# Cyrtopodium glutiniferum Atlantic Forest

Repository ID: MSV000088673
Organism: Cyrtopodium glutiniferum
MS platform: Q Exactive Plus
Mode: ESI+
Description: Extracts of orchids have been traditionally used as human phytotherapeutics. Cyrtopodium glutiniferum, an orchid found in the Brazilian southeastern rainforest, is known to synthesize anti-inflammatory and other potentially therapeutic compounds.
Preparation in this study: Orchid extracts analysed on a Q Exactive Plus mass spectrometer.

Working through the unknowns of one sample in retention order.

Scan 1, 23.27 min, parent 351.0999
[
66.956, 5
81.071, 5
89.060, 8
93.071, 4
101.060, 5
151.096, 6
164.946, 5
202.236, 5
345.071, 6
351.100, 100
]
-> Ion formula probably C19H20KO4+. Another ion of the same compound would help confirm this.

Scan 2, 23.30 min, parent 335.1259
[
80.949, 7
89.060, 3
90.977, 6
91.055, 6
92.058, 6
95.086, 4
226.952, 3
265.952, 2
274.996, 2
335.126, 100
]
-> Ion formula C19H20NaO4+; adduct and structure open. Another ion of the same compound would help confirm this.

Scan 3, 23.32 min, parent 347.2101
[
81.071, 4 [C6H9+]
89.061, 4
90.977, 12
107.050, 6 [C7H7O+]
135.081, 5 [C9H11O+]
176.108, 24 [C11H14NO+ (loss of C10H14NNa)]
177.127, 5 [C12H17O+ (loss of C9H11N2Na)]
303.152, 22
318.172, 3 [C19H23N2NaO+•]
347.211, 100 [C21H28N2NaO+ precursor]
]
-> [M+Na]+ of C21H28N2O, probably CCN(CC)c1ccc(C(=O)c2ccc(N(CC)CC)cc2)cc1. Class: Benzene and substituted derivatives. Another ion of the same compound would help confirm this. (p = 0.74)

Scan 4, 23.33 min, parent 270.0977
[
57.071, 35 [C4H9+]
71.086, 24 [C5H11+ (loss of C7H5NO6)]
81.034, 14 [C5H5O+ (loss of C7H11NO5)]
85.102, 6 [C6H13+ (loss of C6H3NO6)]
95.086, 5 [C7H11+ (loss of C5H5NO6)]
126.056, 51 [C6H8NO2+ (loss of C6H8O4)]
135.003, 100
158.154, 10
253.119, 14
270.097, 77 [C12H16NO6+ precursor]
]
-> Ion formula probably C12H16NO6+. The call may need more than this one scan. (p = 0.74)

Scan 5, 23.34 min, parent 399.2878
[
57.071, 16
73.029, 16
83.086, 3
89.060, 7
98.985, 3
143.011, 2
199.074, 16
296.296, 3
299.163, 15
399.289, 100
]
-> Fragments with one fitting formula: 89.060 C4H9O2+, 83.086 C6H11+, 73.029 C3H5O2+.

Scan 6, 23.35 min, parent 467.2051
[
89.061, 20
133.086, 9
177.112, 3
187.112, 8 [C13H15O+]
283.176, 16
377.211, 6 [C23H30NaO3+ (loss of C2H2O4)]
385.179, 8
399.217, 7
451.365, 2
467.204, 100 [C25H32NaO7+ precursor]
]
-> Ion formula probably C25H32NaO7+. Class: Prenol lipids. Another ion of the same compound would help confirm this. (p = 0.89)

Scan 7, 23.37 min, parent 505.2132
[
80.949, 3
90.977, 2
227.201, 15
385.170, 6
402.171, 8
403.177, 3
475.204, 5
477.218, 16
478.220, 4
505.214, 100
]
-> Mass differences fit CH2O to 475.204. Ranked ion formulas (unconfirmed): C24H33N4O6S+ 0.09.

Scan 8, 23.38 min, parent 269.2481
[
69.071, 91 [C5H9+]
81.071, 25 [C6H9+ (loss of C11H24O2)]
83.086, 32 [C6H11+ (loss of C11H22O2)]
95.086, 43 [C7H11+ (loss of C10H22O2)]
97.102, 24 [C7H13+ (loss of C10H20O2)]
109.102, 100 [C8H13+ (loss of C9H20O2)]
111.117, 25 [C8H15+ (loss of C9H18O2)]
123.118, 75 [C9H15+ (loss of C8H18O2)]
137.133, 37 [C10H17+ (loss of C7H16O2)]
269.248, 29 [C17H33O2+ precursor]
]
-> Ion C17H33O2+, likely [M+H]+ of C17H32O2; structure open. (p = 0.86).
Ranked candidates for C17H32O2 [M+H]+: 16% CC(O)CC1C(C)(O)CCC2C(C)(C)CCCC21C; 84% other
